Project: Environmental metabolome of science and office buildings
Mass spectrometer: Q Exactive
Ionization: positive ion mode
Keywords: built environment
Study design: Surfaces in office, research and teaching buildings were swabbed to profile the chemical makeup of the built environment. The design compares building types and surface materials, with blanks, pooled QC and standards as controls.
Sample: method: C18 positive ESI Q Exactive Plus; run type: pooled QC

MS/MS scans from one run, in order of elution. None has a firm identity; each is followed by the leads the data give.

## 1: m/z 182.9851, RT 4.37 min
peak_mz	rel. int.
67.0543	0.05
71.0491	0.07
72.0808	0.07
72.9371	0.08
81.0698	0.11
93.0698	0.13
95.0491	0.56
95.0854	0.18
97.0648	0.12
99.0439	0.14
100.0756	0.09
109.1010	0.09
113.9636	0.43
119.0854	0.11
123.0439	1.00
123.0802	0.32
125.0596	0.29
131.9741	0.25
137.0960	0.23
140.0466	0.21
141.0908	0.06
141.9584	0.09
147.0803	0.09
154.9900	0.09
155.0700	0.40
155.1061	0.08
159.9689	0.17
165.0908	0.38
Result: Reads as iron adduct ion (FeC5H7N2O2+). This scan alone may not settle the call.

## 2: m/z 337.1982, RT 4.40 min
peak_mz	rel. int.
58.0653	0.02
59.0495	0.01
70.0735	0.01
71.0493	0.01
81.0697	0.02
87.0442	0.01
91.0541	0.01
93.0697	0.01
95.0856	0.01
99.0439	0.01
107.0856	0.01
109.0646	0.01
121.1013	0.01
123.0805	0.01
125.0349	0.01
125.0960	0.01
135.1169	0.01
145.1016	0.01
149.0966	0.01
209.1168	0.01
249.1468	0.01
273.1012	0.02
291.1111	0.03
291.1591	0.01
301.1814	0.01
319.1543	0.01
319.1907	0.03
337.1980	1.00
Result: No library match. Formula: undetermined. By mass alone: 145.1016 C11H13+, 135.1169 C10H15+, 125.0960 C8H13O+, 125.0349 C5H5N2O2+, 123.0805 C8H11O+, 121.1013 C9H13+, 109.0646 C7H9O+, 107.0856 C8H11+, 99.0439 C5H7O2+, 95.0856 C7H11+, 93.0697 C7H9+, 91.0541 C7H7+, 87.0442 C4H7O2+, 81.0697 C6H9+, 71.0493 C4H7O+, 59.0495 C3H7O+, 58.0653 C3H8N+.

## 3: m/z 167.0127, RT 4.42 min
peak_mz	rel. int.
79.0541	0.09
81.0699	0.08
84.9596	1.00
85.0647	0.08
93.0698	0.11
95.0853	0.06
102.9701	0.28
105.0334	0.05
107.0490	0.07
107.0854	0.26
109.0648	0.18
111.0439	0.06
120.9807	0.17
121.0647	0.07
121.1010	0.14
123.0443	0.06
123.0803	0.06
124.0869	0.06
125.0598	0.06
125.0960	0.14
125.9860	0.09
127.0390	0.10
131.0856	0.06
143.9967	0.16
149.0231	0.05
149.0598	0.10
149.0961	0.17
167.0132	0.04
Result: Reads as inorganic or metal-containing ion. This scan alone may not settle the call.

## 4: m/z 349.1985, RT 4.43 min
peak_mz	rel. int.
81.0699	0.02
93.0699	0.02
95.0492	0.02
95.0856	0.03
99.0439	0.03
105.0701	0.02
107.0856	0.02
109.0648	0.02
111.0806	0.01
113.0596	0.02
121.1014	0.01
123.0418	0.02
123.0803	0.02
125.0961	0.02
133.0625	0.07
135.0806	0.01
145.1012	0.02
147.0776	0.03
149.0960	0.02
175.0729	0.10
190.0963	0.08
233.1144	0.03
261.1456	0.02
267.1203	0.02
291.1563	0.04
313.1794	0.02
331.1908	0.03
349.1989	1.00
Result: Ion formula probably C18H30NaO5+.
Assigned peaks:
81.0699 C6H9+
93.0699 C7H9+
95.0492 C6H7O+
95.0856 C7H11+
99.0439 C5H7O2+
105.0701 C8H9+
107.0856 C8H11+
109.0648 C7H9O+
111.0806 C7H11O+
113.0596 C6H9O2+
121.1014 C9H13+
123.0418 C5H8NaO2+
123.0803 C8H11O+
125.0961 C8H13O+
133.0625 C7H10NaO+
135.0806 C9H11O+
145.1012 C11H13+
147.0776 C8H12NaO+
149.0960 C10H13O+
175.0729 C9H12NaO2+
233.1144 C12H18NaO3+
261.1456 C14H22NaO3+ (loss of C4H8O2)
267.1203 C12H20NaO5+ (loss of C6H10)
291.1563 C15H24NaO4+ (loss of C3H6O)
349.1989 precursor

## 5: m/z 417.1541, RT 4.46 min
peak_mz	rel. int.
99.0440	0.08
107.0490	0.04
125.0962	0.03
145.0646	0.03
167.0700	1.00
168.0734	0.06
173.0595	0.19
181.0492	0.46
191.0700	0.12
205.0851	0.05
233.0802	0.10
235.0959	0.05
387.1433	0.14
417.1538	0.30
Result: Tentatively Ciwujiatone, COc1cc(C(=O)C2COC(c3cc(OC)c(O)c(OC)c3)C2CO)cc(OC)c1O (C22H26O9, [M+H-H2O]+). Likely class: Furanoid lignans.
Assigned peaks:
99.0440 C5H7O2+
107.0490 C7H7O+
167.0700 C9H11O3+
173.0595 C11H9O2+
181.0492 C9H9O4+
191.0700 C11H11O3+
205.0851 C12H13O3+
233.0802 C13H13O4+
235.0959 C13H15O4+
387.1433 C21H23O7+ (loss of CH2O)
417.1538 precursor
Ranked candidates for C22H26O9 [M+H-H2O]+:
Ciwujiatone, COc1cc(C(=O)C2COC(c3cc(OC)c(O)c(OC)c3)C2CO)cc(OC)c1O: 0.57
COc1cc(C2OCC3C2COC3(O)c2cc(OC)c(O)c(OC)c2)cc(OC)c1O (in silico): 0.03
not listed: 0.40

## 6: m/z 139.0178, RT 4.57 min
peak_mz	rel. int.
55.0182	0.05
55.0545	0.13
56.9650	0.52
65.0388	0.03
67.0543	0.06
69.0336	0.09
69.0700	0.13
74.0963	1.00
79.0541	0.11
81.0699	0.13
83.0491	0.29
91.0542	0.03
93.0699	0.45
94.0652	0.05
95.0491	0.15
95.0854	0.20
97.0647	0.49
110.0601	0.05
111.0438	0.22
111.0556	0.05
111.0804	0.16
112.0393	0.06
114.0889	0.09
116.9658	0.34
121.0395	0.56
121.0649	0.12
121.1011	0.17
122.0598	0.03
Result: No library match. Formula: undetermined. By mass alone: 55.0545 C4H7+.

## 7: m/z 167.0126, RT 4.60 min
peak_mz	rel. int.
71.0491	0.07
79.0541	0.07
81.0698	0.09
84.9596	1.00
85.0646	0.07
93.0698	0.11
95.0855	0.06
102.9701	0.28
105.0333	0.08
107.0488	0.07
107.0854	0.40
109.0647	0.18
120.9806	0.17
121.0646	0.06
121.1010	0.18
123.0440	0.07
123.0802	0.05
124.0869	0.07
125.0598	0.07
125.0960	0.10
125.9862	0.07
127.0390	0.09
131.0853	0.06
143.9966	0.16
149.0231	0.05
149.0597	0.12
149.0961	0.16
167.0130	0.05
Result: Reads as inorganic or metal-containing ion. This scan alone may not settle the call.

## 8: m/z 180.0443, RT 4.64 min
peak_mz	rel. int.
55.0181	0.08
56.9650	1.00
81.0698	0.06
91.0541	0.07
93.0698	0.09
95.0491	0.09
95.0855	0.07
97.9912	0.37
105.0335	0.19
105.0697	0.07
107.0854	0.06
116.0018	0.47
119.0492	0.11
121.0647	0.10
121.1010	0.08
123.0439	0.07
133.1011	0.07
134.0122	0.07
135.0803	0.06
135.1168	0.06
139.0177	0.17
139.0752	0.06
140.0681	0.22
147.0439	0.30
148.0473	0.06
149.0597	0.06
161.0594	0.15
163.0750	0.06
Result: Reads as calcium adduct ion (CaC6H10N3O+). This scan alone may not settle the call.

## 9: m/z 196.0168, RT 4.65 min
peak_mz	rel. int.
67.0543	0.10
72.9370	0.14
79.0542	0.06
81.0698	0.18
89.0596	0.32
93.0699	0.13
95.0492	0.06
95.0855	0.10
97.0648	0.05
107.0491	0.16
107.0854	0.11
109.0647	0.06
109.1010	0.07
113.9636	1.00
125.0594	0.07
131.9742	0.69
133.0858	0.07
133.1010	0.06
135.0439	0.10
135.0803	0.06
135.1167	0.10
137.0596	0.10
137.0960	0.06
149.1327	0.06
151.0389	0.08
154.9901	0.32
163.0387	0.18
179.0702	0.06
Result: Reads as iron adduct ion (FeC6H10N3O+).

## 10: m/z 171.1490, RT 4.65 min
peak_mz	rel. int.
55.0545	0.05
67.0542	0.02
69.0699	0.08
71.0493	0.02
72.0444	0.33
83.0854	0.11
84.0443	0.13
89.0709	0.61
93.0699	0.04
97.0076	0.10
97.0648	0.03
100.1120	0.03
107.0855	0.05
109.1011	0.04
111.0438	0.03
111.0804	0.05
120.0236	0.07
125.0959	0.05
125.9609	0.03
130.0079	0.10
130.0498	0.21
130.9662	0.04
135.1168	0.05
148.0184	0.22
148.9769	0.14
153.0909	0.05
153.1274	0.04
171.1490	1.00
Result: C9H19N2O+; most likely C9H18N2O as [M+H]+. No structure assigned.
Assigned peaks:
55.0545 C4H7+
67.0542 C5H7+
69.0699 C5H9+
72.0444 C3H6NO+ (loss of C6H13N)
83.0854 C6H11+ (loss of C3H8N2O)
84.0443 C4H6NO+ (loss of C5H13N)
89.0709 C3H9N2O+ (loss of C6H10)
93.0699 C7H9+ (loss of C2H10N2O)
97.0648 C6H9O+ (loss of C3H10N2)
100.1120 C6H14N+ (loss of C3H5NO)
107.0855 C8H11+ (loss of CH8N2O)
109.1011 C8H13+ (loss of CH6N2O)
111.0804 C7H11O+ (loss of C2H8N2)
125.0959 C8H13O+ (loss of CH6N2)
171.1490 precursor
Ranked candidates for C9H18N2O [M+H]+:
3-Cyclohexyl-1,1-dimethylurea, CN(C)C(=O)NC1CCCCC1: 0.14
not listed: 0.86

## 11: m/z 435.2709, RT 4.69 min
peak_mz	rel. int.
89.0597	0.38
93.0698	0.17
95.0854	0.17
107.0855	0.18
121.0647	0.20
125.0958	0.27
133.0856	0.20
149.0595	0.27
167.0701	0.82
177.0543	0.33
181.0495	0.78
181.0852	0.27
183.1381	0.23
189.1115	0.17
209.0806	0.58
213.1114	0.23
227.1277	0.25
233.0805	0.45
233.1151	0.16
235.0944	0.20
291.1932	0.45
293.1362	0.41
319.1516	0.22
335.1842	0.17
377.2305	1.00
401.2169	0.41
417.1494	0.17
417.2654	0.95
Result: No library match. Formula: undetermined. By mass alone: 133.0856 C6H13O3+, 125.0958 C8H13O+, 121.0647 C8H9O+, 107.0855 C8H11+, 95.0854 C7H11+, 93.0698 C7H9+, 89.0597 C4H9O2+.

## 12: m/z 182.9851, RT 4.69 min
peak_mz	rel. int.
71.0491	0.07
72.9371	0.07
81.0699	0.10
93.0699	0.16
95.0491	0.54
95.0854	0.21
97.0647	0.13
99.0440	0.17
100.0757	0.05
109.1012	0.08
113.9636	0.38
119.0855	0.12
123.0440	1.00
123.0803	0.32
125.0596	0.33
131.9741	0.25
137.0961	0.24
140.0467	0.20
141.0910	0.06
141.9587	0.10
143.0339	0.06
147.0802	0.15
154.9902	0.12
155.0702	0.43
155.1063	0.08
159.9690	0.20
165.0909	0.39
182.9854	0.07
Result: Reads as iron adduct ion (FeC5H7N2O2+). This scan alone may not settle the call.

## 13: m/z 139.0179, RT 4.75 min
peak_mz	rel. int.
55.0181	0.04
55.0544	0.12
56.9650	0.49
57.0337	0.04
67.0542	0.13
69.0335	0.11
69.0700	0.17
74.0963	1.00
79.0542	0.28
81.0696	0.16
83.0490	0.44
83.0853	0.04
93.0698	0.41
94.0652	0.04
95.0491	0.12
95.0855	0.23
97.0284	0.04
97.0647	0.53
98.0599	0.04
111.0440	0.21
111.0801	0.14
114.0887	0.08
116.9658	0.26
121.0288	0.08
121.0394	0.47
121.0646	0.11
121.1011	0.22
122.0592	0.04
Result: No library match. Formula: undetermined. By mass alone: 55.0544 C4H7+.

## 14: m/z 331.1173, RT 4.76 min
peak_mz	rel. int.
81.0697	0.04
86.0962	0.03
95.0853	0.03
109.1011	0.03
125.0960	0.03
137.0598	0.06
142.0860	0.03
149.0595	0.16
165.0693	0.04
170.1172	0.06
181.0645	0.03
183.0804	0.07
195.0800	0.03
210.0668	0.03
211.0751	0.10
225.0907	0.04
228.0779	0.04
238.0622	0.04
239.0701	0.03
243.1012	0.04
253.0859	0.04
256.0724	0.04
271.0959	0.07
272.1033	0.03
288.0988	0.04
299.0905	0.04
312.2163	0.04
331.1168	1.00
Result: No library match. Formula: undetermined. Losses from the precursor: CH4O to 299.0905, C2H4O2 to 271.0959. By mass alone: 170.1172 C9H16NO2+, 142.0860 C7H12NO2+, 137.0598 C8H9O2+, 125.0960 C8H13O+, 109.1011 C8H13+, 95.0853 C7H11+, 86.0962 C5H12N+, 81.0697 C6H9+.

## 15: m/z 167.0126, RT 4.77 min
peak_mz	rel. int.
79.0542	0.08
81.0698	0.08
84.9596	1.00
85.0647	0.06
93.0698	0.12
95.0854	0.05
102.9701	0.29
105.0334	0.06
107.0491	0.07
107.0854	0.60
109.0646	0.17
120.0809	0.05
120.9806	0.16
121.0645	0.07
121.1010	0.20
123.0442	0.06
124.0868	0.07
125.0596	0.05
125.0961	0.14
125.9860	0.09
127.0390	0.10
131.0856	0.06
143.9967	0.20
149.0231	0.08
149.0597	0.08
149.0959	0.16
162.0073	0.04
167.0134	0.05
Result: Reads as calcium adduct ion (CaC5H7N2O2+).
